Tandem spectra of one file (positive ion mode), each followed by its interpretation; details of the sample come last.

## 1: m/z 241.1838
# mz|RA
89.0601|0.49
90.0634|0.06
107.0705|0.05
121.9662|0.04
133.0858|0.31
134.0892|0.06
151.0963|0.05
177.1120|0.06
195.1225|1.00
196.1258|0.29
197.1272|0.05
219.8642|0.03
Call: Best ion formula, uncertain: C10H26NO5+. What was isolated is the M+1 isotope of that ion. (p = 0.60). Elutes at 0.5 min.

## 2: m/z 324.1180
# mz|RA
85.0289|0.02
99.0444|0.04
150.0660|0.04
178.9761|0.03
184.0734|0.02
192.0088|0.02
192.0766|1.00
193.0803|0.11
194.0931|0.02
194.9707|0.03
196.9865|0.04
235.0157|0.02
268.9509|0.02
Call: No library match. Ranked ion formulas (unconfirmed): C14H18N3O6+ (score 0.11, explains 68%). Precursor loses C5H8O4 to 192.0766. Elutes at 0.6 min.

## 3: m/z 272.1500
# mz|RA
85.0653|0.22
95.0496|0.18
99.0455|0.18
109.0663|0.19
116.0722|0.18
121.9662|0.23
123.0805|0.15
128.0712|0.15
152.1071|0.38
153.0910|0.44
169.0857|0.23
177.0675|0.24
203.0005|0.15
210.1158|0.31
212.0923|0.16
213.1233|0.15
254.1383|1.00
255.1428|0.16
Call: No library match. Ranked ion formulas (unconfirmed): C13H22NO5+ (score 0.61, explains 54%). If right, neutral C13H21NO5, [M+H]+. Assuming C13H22NO5+: fragments: 254.1383 C13H20NO4+, 212.0923 C10H14NO4+, 169.0857 C9H13O3+, 153.0910 C9H13O2+, 152.1071 C9H14NO+, 128.0712 C6H10NO2+, 95.0496 C6H7O+, 85.0653 C5H9O+. Elutes at 0.6 min.

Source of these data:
Source given for the study: environmental samples
Instrument: Q Exactive
Preparation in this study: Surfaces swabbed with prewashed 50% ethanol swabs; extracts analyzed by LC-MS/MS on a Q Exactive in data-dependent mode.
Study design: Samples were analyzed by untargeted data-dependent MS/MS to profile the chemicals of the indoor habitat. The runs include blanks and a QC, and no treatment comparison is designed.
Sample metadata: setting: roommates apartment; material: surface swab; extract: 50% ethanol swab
Data set: MS Human Habitat Group 4
